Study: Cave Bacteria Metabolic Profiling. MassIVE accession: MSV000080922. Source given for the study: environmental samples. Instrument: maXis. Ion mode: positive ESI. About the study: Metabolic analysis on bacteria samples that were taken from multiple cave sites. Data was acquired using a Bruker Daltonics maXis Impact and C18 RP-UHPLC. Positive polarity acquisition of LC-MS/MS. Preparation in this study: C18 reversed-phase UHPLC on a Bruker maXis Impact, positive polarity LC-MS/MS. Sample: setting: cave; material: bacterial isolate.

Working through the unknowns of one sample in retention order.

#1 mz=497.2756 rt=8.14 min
(121.1005 10)
(135.1147 16)
(139.1135 14) "C9H15O+"
(219.2115 14) "C16H27+"
(235.0509 10)
(237.2210 30)
(238.2192 16)
(243.2282 20)
(252.0524 10)
(253.0508 14)
(287.1920 11)
(287.2318 9)
(294.1284 9)
(295.1464 10)
(307.1079 11)
(309.1188 20) "C14H23NaO4P+"
(314.1741 10)
(364.1656 13)
(365.1750 10)
(385.1487 41)
(387.1530 13)
(404.3108 22)
(441.1597 9)
(441.2128 316) "C24H35NaO4P+ loss of C4H8"
(442.2137 68)
(443.2192 19)
(459.2315 18)
(497.2751 999) "precursor"
[M+Na]+ of C28H43O4P; best candidate, uncertain: bis(2,4-ditert-butylphenyl) hydrogen phosphate, CC(C)(C)c1ccc(OP(=O)(O)Oc2ccc(C(C)(C)C)cc2C(C)(C)C)c(C(C)(C)C)c1. Another ion of the same compound would help confirm this. Estimated probability 0.53.

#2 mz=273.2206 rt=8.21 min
(95.0843 130) "C7H11+"
(97.0645 165) "C6H9O+"
(105.0691 165) "C8H9+"
(107.0853 159) "C8H11+"
(111.0801 113) "C7H11O+"
(112.0842 105)
(119.0848 115) "C9H11+"
(121.1008 137) "C9H13+"
(131.0844 107) "C10H11+"
(135.0799 207) "C9H11O+"
(145.1025 321) "C11H13+"
(147.1177 113) "C11H15+"
(149.1344 111)
(159.1173 126) "C12H15+"
(161.0977 106) "C11H13O+"
(163.1116 146) "C11H15O+"
(177.1594 119)
(187.1117 111) "C13H15O+ loss of C6H14"
(188.1172 385)
(189.1222 142)
(189.1631 361) "C14H21+ loss of C5H8O"
(201.1644 133) "C15H21+ loss of C4H8O"
(215.1422 112) "C15H19O+ loss of C4H10"
(217.1577 102) "C15H21O+ loss of C4H8"
(217.1957 102) "C16H25+ loss of C3H4O"
(258.1965 752)
(259.2002 150)
(273.2191 999) "precursor"
Best ion formula, uncertain: C19H29O+. Estimated probability 0.68.

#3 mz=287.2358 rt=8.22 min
(107.0850 121) "C8H11+"
(119.0876 118)
(121.0645 98) "C8H9O+"
(123.0789 96) "C8H11O+"
(133.0991 148) "C10H13+"
(135.0805 192) "C9H11O+"
(135.1178 171) "C10H15+"
(145.1026 110) "C11H13+"
(147.1152 102) "C11H15+"
(149.1322 95) "C11H17+"
(157.0984 91)
(159.1176 100) "C12H15+"
(161.0955 120) "C11H13O+"
(163.1500 93)
(171.1181 92) "C13H15+"
(173.1361 116)
(174.1367 94)
(185.1312 89) "C14H17+"
(189.1290 138) "C13H17O+ loss of C7H14"
(191.1433 100) "C13H19O+ loss of C7H12"
(199.1472 174) "C15H19+ loss of C5H12O"
(203.1415 155) "C14H19O+ loss of C6H12"
(203.1771 134) "C15H23+ loss of C5H8O"
(227.1785 140) "C17H23+ loss of C3H8O"
(231.1764 96) "C16H23O+ loss of C4H8"
(269.2239 198) "C20H29+ loss of H2O"
(285.2185 350)
(287.2357 999) "precursor"
Composition C20H31O+; not identified further. Estimated probability 0.94.

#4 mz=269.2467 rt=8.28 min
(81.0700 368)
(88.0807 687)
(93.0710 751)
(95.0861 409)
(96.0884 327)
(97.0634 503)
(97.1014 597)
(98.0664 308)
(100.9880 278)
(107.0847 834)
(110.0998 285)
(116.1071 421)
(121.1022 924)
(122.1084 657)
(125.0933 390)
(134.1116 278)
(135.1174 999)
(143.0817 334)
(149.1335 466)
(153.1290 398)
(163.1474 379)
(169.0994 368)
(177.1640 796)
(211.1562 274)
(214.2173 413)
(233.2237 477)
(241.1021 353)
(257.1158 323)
Composition C17H33O2+; not identified further. Much of the strong signal is not assigned to this ion.

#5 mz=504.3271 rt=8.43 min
(133.1024 117) "C10H13+"
(144.1111 119)
(155.0264 117)
(155.8739 158)
(161.1164 190) "C8H17O3+"
(162.9102 120)
(184.0707 129)
(185.0769 122) "C7H14NaO4+"
(190.1200 409) "C10H17NNaO+"
(197.0843 135)
(234.1111 305)
(246.0751 131)
(249.1085 213) "C12H18NaO4+"
(254.1358 549)
(255.1340 124) "C15H20NaO2+"
(276.1193 128) "C13H19NNaO4+"
(305.9295 119)
(329.1870 129)
(330.1638 151) "C17H25NNaO4+"
(332.1772 411)
(333.1804 124)
(390.1783 188)
(392.2208 172)
(413.2810 136)
(444.3101 477)
(445.3062 195)
(502.3110 361)
(504.3276 999) "precursor"
Ion C27H47NNaO6+, likely [M+Na]+ of C27H47NO6; structure open. A better scan would help confirm this. Estimated probability 0.78.

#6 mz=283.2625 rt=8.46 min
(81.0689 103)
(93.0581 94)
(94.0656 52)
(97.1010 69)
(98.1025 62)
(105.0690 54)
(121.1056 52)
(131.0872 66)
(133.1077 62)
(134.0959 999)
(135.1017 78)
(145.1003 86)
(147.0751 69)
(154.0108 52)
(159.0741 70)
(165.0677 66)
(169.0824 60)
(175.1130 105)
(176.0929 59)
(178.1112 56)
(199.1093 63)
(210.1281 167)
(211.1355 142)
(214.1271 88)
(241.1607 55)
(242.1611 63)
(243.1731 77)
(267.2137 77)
Small ions: 97.1010 C7H13+.

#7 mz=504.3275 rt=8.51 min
(85.0267 65)
(107.0478 74)
(151.1064 68)
(162.9025 69)
(163.1121 131) "C11H15O+"
(178.1198 67) "C9H17NNaO+"
(181.1202 117)
(183.0607 78) "C7H12NaO4+"
(190.1247 204) "C12H16NO+"
(191.1848 64)
(208.1324 168)
(216.0992 101)
(218.1176 83) "C13H16NO2+"
(234.1212 71)
(236.1259 222)
(237.1280 162) "C17H17O+"
(254.1355 164)
(255.1390 66)
(262.1537 65)
(293.2144 117)
(305.1689 83) "C16H26NaO4+"
(332.1829 155) "C17H27NNaO4+"
(388.2450 114) "C21H35NNaO4+"
(392.2002 252) "C19H31NNaO6+"
(442.2895 132)
(444.3043 387) "C25H43NNaO4+ loss of C2H4O2"
(445.3076 149)
(504.3265 999) "precursor"
Best ion formula, uncertain: C27H47NNaO6+. Estimated probability 0.61.

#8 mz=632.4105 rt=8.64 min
(121.0682 38)
(155.0117 35)
(216.1412 56)
(221.0794 40)
(233.0837 50)
(262.1367 39)
(284.8122 35)
(291.0880 35) "C15H15O6+"
(308.1463 45)
(321.2307 35)
(327.2216 88)
(333.2425 38)
(348.1391 40) "C16H23NNaO6+"
(351.2480 40) "C19H36NaO4+"
(381.2912 44)
(460.2638 111) "C24H39NNaO6+"
(461.2630 60)
(520.2828 138) "C26H43NNaO8+"
(521.2865 58)
(572.3910 240) "C32H55NNaO6+ loss of C2H4O2"
(573.3967 99)
(574.3958 54)
(575.3458 67)
(576.3848 84)
(596.4366 38)
(629.4047 43)
(630.4075 39)
(632.4093 999) "precursor"
Best ion formula, uncertain: C34H59NNaO8+. A better scan would help confirm this. Estimated probability 0.73.

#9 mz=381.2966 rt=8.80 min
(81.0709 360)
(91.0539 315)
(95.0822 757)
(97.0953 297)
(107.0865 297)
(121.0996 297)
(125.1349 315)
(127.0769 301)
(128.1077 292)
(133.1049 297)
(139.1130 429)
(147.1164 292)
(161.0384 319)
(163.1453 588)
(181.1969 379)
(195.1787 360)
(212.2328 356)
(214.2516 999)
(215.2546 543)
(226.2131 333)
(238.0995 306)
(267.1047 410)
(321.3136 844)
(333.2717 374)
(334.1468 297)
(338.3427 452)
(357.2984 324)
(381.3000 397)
Small ions: 127.0769 C7H11O2+, 107.0865 C8H11+, 81.0709 C6H9+.

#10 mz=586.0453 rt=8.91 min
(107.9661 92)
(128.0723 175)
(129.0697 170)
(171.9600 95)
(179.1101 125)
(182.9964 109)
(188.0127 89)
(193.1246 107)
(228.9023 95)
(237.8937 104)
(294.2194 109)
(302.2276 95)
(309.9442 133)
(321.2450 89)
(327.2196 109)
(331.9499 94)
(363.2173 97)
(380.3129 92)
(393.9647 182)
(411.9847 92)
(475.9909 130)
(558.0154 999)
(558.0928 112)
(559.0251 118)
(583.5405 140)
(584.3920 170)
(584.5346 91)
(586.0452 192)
Precursor loses C2H4 to 558.0154. Small ions: 128.0723 C6H10NO2+.

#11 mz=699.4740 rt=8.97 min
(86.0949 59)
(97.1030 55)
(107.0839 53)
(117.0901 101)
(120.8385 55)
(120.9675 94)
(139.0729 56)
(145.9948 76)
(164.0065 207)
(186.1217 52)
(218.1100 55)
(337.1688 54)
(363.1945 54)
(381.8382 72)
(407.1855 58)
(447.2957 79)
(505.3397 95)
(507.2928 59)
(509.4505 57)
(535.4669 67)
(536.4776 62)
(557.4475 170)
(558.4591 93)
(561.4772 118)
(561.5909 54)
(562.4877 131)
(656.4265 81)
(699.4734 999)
Precursor loses C2H8NO4P to 558.4591. Small ions: 97.1030 C7H13+, 86.0949 C5H12N+. Often a marker: 86.0949 (leucine or isoleucine immonium); isomers are possible.

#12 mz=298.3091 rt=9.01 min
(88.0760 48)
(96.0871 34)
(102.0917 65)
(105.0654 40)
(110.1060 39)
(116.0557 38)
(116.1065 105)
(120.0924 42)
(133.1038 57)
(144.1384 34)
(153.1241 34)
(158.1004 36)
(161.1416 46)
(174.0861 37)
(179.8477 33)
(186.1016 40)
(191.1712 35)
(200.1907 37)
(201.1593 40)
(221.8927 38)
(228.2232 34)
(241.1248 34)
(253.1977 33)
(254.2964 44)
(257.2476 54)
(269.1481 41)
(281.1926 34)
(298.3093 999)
Best ion formula, uncertain: C19H40NO+.

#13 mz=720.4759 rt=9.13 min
(95.0858 242) "C7H11+"
(95.1076 108)
(97.1030 108)
(115.0734 168) "C6H11O2+"
(123.1148 95) "C9H15+"
(195.0014 115)
(219.2134 129)
(237.2172 205)
(284.8174 176)
(288.1547 113) "C10H27NO6P+"
(300.2577 96)
(324.2464 163)
(331.2113 111) "C17H31O6+"
(418.3435 96) "C23H49NO3P+"
(505.3297 166) "C26H50O7P+"
(524.4755 104)
(535.4702 999) "C34H63O4+"
(536.4730 578)
(537.4873 124) "C34H65O4+"
(547.4787 101)
(551.5014 120) "C35H67O4+"
(577.5105 165)
(583.4617 108) "C34H63O7+"
(621.4232 97)
(622.4184 101) "C35H61NO6P+ loss of C2H10O4"
(659.4296 197) "C35H64O9P+ loss of C2H7NO"
(701.5081 111)
(718.4426 312)
A weak lead: PS 31:1, C37H70NO10P, [M+H]+. Estimated probability 0.58.

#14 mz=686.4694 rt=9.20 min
(81.0672 247)
(120.0881 116)
(120.9651 648)
(123.1162 115) "C9H15+"
(138.9769 163)
(146.9763 120)
(155.0981 140)
(164.0080 994) "C2H8NNaO4P+"
(165.0168 183)
(193.9902 120)
(226.2217 113)
(237.2166 113) "C14H30NaO+"
(389.2067 146)
(391.3154 113) "C23H44NaO3+"
(401.2054 223) "C18H35NaO6P+"
(437.3788 115)
(523.4727 999)
(524.4743 559)
(525.4836 142)
(545.4511 713) "C33H62NaO4+"
(546.4590 214) "C31H65NO4P+"
(547.4597 275)
(557.1671 124)
(643.4348 573) "C33H65NaO8P+ loss of C2H5N"
(643.5152 116)
(644.4211 159) "C32H64NNaO8P+ loss of C3H6"
(683.4241 140)
(686.4660 478) "precursor"
Ion C35H70NNaO8P+, likely [M+Na]+ of C35H70NO8P; structure open. Estimated probability 0.75.

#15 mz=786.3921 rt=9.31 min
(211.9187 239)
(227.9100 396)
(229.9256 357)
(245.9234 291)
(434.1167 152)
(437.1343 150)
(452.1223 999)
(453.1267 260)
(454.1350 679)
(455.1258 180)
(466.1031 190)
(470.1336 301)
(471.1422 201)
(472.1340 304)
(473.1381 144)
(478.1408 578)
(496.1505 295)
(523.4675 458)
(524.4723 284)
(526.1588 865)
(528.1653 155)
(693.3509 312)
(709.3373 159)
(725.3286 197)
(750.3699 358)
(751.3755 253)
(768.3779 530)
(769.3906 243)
Precursor loses H2O to 768.3779, 2 H2O to 750.3699.

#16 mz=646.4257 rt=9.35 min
(122.0300 46)
(131.0463 97) "C7H8NaO+"
(189.1248 46) "C11H18NaO+"
(190.1575 87)
(216.1381 55)
(234.1471 120)
(235.1301 114)
(244.1351 84) "C15H18NO2+"
(262.1414 235)
(280.1518 119)
(281.1533 77)
(298.1674 64) "C15H24NO5+"
(302.1382 55)
(321.2326 51)
(349.2345 56)
(396.2778 55) "C22H38NO5+"
(415.2731 60) "C22H39O7+"
(474.2771 249) "C25H41NNaO6+"
(475.2792 115)
(509.4545 104) "C32H61O4+"
(534.2982 103) "C27H45NNaO8+"
(535.2916 55)
(536.3038 59)
(586.4018 385) "C33H57NNaO6+ loss of C2H4O2"
(587.4100 97)
(590.3931 77)
(644.4111 74)
(646.4265 999) "precursor"
Best ion formula, uncertain: C35H61NNaO8+. Estimated probability 0.69.

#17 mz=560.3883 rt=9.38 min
(90.0644 41)
(101.0699 33)
(163.1113 62) "C11H15O+"
(179.0674 36) "C8H12NaO3+"
(181.1202 45)
(190.1210 67)
(208.1316 51)
(236.1280 236)
(246.0374 40)
(252.1240 41) "C13H18NO4+"
(254.1383 145)
(255.1359 89)
(276.1243 40) "C15H18NO4+"
(303.1626 42)
(305.1739 107)
(388.2448 312) "C21H35NNaO4+"
(389.2504 34)
(419.1810 34)
(448.2646 206) "C23H39NNaO6+"
(449.2661 68)
(498.3467 43)
(499.3618 34)
(500.3692 280) "C29H51NNaO4+ loss of C2H4O2"
(501.3717 151)
(557.4376 36)
(558.3749 93)
(558.4491 34)
(560.3904 999) "precursor"
Ion C31H55NNaO6+, likely [M+Na]+ of C31H55NO6; structure open. Estimated probability 0.80.

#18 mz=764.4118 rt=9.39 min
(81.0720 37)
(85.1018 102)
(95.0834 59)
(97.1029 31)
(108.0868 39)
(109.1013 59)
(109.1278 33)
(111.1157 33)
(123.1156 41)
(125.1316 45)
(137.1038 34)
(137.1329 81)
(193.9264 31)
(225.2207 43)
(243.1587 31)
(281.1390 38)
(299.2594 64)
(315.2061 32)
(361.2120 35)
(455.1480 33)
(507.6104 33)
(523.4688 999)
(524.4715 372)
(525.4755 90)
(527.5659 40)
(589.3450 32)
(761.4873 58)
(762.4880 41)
Small ions: 137.1329 C10H17+, 85.1018 C6H13+.

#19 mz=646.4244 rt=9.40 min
(85.0266 156)
(105.1326 120)
(164.1097 144)
(193.1991 126)
(199.1148 136)
(216.1373 195)
(242.1586 154)
(267.1333 136) "C16H20NaO2+"
(280.1573 156) "C15H22NO4+"
(299.2604 138)
(307.2448 120)
(327.2349 120) "C22H31O2+"
(336.1828 120) "C18H26NO5+"
(343.2273 172)
(349.2267 124)
(350.2614 122)
(370.0946 138)
(388.7438 144)
(415.2549 194)
(474.2731 270)
(475.2770 274)
(489.3140 128) "C27H46NaO6+"
(509.4502 290) "C32H61O4+"
(524.4772 219)
(534.3018 154) "C27H45NNaO8+"
(586.4094 253)
(644.4153 160)
(646.4215 999) "precursor"
Best ion formula, uncertain: C35H61NNaO8+. A better scan would help confirm this. Estimated probability 0.71.
